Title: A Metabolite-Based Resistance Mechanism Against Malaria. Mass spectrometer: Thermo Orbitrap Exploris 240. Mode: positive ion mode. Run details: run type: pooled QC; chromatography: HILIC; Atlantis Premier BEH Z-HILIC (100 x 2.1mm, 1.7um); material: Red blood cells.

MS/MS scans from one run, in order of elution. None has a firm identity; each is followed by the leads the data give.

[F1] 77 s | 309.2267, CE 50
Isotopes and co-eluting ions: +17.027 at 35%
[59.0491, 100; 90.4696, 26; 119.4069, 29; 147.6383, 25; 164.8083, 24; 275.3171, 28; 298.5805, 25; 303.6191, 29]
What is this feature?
Likely formula C15H32O6 ([M+H]+, ion C15H33O6+). Much of the strong signal is not assigned to this ion.

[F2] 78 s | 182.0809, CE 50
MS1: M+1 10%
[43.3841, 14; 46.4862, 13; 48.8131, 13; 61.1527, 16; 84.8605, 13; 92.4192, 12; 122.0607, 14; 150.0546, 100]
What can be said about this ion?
Likely formula C9H11NO3 ([M+H]+, ion C9H12NO3+). (p = 0.85).
Annotated peaks: 150.0546 C8H8NO2+ (CH4O lost) | 122.0607 C7H8NO+ (C2H4O2 lost)

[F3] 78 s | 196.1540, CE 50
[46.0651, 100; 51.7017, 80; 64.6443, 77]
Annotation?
Composition C8H22NO4+; not identified further. A better scan would help confirm this. Much of the strong signal is not assigned to this ion.

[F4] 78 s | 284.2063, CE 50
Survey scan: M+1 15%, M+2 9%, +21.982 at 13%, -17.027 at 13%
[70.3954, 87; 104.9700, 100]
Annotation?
Ion formula probably C12H30NO6+. A better scan would help confirm this. Much of the strong signal is not assigned to this ion.

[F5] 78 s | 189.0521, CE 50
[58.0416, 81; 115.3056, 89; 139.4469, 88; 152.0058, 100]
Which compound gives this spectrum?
Composition C6H14KO4+; not identified further. Another ion of the same compound would help confirm this. Much of the strong signal is not assigned to this ion.

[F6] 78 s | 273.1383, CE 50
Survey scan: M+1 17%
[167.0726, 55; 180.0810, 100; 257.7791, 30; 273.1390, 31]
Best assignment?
Ion formula probably C19H17N2+. (p = 0.62).
Chance of each structure for C19H16N2 [M+H]+: N,N'-diphenylbenzenecarboximidamide, c1ccc(N=C(Nc2ccccc2)c2ccccc2)cc1 0.37 | something else 0.63
Annotated peaks: 273.1390 C19H17N2+ (precursor) | 180.0810 C13H10N+ (C6H7N lost) | 167.0726 C12H9N+•

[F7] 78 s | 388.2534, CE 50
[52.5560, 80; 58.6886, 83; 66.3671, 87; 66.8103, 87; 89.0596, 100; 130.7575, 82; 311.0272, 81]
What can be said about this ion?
Ion formula probably C16H38NO9+. A better scan would help confirm this. Much of the strong signal is not assigned to this ion. The spectrum may be mixed.

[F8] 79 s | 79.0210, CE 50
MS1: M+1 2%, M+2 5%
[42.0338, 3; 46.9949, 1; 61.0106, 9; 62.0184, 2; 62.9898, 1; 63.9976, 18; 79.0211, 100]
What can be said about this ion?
Likely Dimethyl sulfoxide, C[S+](C)[O-] (C2H6OS, [M+H]+). (p = 0.77).
Chance of each structure for C2H6OS [M+H]+: Dimethyl sulfoxide, C[S+](C)[O-] 0.77 | something else 0.23
Annotated peaks: 79.0211 C2H7OS+ (precursor) | 62.9898 CH3OS+ (CH4 lost) | 61.0106 C2H5S+ (H2O lost)
